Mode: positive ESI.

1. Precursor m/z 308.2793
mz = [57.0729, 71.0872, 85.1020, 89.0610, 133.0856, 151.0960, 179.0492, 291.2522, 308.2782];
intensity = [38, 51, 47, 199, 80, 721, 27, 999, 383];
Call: Ion formula probably C16H38NO4+. RT 1.2 min.
Assigned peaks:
- 308.2782 = C16H38NO4+ (precursor)
- 291.2522 = C16H35O4+ loss of NH3
- 151.0960 = C6H15O4+
- 85.1020 = C6H13+
Possible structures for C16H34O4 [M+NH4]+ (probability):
- 2-[2-(2-decoxyethoxy)ethoxy]ethanol, CCCCCCCCCCOCCOCCOCCO: 0.20
- 2-[2-[2-(3-methylnonoxy)ethoxy]ethoxy]ethanol, CCCCCCC(C)CCOCCOCCOCCO: 0.04
- 2-[2-[2-(8-methylnonoxy)ethoxy]ethoxy]ethanol, CC(C)CCCCCCCOCCOCCOCCO: 0.04
- 2-[2-[2-(2-methylnonoxy)ethoxy]ethoxy]ethanol, CCCCCCCC(C)COCCOCCOCCO: 0.03
- something else: 0.69

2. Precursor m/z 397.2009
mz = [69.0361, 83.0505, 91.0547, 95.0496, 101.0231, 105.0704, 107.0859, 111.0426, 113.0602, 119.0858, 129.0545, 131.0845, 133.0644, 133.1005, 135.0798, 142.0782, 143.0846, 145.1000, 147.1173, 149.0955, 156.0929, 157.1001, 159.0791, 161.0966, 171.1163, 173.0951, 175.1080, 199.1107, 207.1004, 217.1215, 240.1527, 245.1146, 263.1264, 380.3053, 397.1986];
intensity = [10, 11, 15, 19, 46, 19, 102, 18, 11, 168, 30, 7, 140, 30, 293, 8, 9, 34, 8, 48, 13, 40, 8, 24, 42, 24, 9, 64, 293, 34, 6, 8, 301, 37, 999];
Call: Ion formula probably C24H29O5+. RT 1.2 min.
Assigned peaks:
- 397.1986 = C24H29O5+ (precursor)
- 263.1264 = C15H19O4+
- 217.1215 = C14H17O2+
- 207.1004 = C12H15O3+
- 199.1107 = C14H15O+
- 173.0951 = C12H13O+
- 171.1163 = C13H15+
- 161.0966 = C11H13O+
- 157.1001 = C12H13+
- 149.0955 = C10H13O+
- 145.1000 = C11H13+
- 135.0798 = C9H11O+
- 133.1005 = C10H13+
- 133.0644 = C9H9O+
- 129.0545 = C6H9O3+
- 119.0858 = C9H11+
- 107.0859 = C8H11+
- 105.0704 = C8H9+
- 101.0231 = C4H5O3+
- 95.0496 = C6H7O+
- 91.0547 = C7H7+
Possible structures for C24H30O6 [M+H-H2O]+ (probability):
- Dimethyldibenzylidene sorbitol, Cc1ccc(C2OC3COC(c4ccc(C)c(C)c4)OC3C(C(O)CO)O2)cc1C: 0.10
- Cc1cc(C)cc(C2OC3COC(c4cc(C)cc(C)c4)OC3C(C(O)CO)O2)c1: 0.03
- something else: 0.87

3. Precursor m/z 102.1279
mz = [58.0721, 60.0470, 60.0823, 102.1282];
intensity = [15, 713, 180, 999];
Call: Ion formula probably C6H16N+. RT 1.3 min.

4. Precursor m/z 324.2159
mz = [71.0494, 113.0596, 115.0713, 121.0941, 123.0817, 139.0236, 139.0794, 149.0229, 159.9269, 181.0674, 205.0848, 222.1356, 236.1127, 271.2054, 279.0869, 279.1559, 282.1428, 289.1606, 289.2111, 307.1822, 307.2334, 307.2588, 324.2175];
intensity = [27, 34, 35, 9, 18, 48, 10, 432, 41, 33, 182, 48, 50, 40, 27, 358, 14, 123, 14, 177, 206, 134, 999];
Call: The ion is C18H30NO4+. This scan alone may not settle the call. RT 1.3 min.

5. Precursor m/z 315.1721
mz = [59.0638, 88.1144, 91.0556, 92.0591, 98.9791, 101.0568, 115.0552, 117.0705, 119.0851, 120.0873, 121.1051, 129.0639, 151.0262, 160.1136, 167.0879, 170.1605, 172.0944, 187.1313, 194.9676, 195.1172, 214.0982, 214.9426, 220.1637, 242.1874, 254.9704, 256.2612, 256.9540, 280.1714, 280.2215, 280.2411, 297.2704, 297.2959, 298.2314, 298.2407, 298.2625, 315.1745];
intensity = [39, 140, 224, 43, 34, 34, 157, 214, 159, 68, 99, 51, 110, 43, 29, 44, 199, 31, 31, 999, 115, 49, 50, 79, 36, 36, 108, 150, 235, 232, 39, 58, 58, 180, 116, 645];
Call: By mass alone: 119.0851 C9H11+, 117.0705 C9H9+. RT 1.4 min.

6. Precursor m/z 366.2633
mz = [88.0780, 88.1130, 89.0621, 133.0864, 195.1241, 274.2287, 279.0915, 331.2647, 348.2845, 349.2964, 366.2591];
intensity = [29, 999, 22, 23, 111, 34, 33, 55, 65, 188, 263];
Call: By mass alone: 88.1130 C5H14N+. Candidate ion formulas, none certain: C21H36NO4+ (49% of fragment height). RT 1.4 min.

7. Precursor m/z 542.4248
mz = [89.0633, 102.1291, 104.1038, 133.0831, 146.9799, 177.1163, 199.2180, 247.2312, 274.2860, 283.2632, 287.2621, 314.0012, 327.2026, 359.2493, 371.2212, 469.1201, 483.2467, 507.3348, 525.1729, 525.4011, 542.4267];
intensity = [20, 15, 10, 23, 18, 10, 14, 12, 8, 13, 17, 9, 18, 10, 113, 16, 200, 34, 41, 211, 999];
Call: The ion is C27H60NO9+. This scan alone may not settle the call. RT 1.4 min.

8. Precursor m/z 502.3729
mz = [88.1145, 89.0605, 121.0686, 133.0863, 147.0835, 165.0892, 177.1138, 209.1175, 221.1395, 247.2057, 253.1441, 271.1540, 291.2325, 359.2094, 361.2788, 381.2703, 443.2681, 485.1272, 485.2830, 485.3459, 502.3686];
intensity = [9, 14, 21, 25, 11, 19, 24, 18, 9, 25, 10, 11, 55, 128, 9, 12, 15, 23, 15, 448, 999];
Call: Precursor loses NH3 to 485.3459. By mass alone: 133.0863 C6H13O3+. RT 1.6 min.

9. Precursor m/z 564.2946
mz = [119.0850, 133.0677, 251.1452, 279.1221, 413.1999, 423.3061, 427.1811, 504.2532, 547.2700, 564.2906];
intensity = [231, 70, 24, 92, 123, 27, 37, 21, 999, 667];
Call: Precursor loses NH3 to 547.2700. By mass alone: 119.0850 C9H11+. RT 1.6 min.

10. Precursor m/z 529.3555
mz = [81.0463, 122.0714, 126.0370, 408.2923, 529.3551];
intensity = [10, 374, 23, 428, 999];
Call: C30H49N4O2S+; most likely C30H49N4O2S as [M]+. No structure assigned. Class: Diazines. RT 1.9 min.
Assigned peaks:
- 529.3551 = C30H49N4O2S+ (precursor)
- 408.2923 = C24H42NO2S+
- 126.0370 = C6H8NS+
- 122.0714 = C6H8N3+
Possible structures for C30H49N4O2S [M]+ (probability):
- CCCCCCCCC=CCCCCCCCC(=O)OCCc1sc[n+](Cc2cnc(C)nc2N)c1C (in silico): 0.14
- something else: 0.86

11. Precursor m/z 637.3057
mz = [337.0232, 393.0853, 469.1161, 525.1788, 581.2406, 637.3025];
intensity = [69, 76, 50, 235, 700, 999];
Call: Ion formula probably C33H51O8P2+. This ion alone may not settle the call. RT 2.5 min.
Assigned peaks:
- 637.3025 = C33H51O8P2+ (precursor)
- 581.2406 = C29H43O8P2+ loss of C4H8
- 525.1788 = C25H35O8P2+
- 469.1161 = C21H27O8P2+
- 393.0853 = C15H23O8P2+
- 337.0232 = C11H15O8P2+

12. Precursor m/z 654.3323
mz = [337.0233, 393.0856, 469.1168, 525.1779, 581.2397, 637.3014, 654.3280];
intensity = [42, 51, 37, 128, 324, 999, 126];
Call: [M+NH4]+ of C33H50O8P2; best candidate, uncertain: CC(C)(C)c1ccc(OP2(=O)OCC3(CO2)COP(=O)(Oc2ccc(C(C)(C)C)cc2C(C)(C)C)OC3)c(C(C)(C)C)c1. RT 2.5 min.
Assigned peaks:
- 654.3280 = C33H54NO8P2+ (precursor)
- 637.3014 = C33H51O8P2+ loss of NH3
- 581.2397 = C29H43O8P2+ loss of C4H11N
- 525.1779 = C25H35O8P2+
- 393.0856 = C15H23O8P2+
- 337.0233 = C11H15O8P2+
Possible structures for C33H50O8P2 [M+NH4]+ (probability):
- CC(C)(C)c1ccc(OP2(=O)OCC3(CO2)COP(=O)(Oc2ccc(C(C)(C)C)cc2C(C)(C)C)OC3)c(C(C)(C)C)c1: 0.63
- something else: 0.37

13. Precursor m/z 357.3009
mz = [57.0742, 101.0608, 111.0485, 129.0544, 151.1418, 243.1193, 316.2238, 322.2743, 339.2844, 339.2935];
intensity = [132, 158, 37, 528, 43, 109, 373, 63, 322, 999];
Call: Ion formula probably C21H41O4+. This scan alone may not settle the call. RT 2.6 min.

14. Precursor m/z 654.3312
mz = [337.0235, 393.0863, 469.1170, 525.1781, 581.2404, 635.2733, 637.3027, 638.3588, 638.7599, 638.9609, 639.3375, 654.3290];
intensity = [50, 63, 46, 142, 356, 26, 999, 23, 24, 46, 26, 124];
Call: [M+NH4]+ of C33H50O8P2; best candidate, uncertain: CC(C)(C)c1ccc(OP2(=O)OCC3(CO2)COP(=O)(Oc2ccc(C(C)(C)C)cc2C(C)(C)C)OC3)c(C(C)(C)C)c1. RT 2.7 min.
Assigned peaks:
- 654.3290 = C33H54NO8P2+ (precursor)
- 637.3027 = C33H51O8P2+ loss of NH3
- 581.2404 = C29H43O8P2+ loss of C4H11N
- 525.1781 = C25H35O8P2+
- 469.1170 = C21H27O8P2+
- 393.0863 = C15H23O8P2+
- 337.0235 = C11H15O8P2+
Possible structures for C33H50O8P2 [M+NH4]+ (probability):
- CC(C)(C)c1ccc(OP2(=O)OCC3(CO2)COP(=O)(Oc2ccc(C(C)(C)C)cc2C(C)(C)C)OC3)c(C(C)(C)C)c1: 0.63
- something else: 0.37

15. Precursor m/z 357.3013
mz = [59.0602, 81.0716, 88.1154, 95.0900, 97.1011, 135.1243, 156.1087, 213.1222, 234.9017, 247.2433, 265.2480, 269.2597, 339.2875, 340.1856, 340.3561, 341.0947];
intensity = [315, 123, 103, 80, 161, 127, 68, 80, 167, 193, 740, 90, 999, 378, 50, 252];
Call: By mass alone: 97.1011 C7H13+, 59.0602 C2H7N2+. RT 3.0 min.

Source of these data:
Sample origin: Homo sapiens
Study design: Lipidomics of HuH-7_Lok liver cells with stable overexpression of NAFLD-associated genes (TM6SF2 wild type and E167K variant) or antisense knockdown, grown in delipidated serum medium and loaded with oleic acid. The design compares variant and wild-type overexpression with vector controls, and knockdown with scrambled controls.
Genotype: empty vector
Treatment: BSA-oleic acid
Dose: 200 uM
Material: cells
Time: 24 hours
Medium: delipidated serum DMEM
Method: positive mode QTOF
Strain: HuH-7_Lok
Study: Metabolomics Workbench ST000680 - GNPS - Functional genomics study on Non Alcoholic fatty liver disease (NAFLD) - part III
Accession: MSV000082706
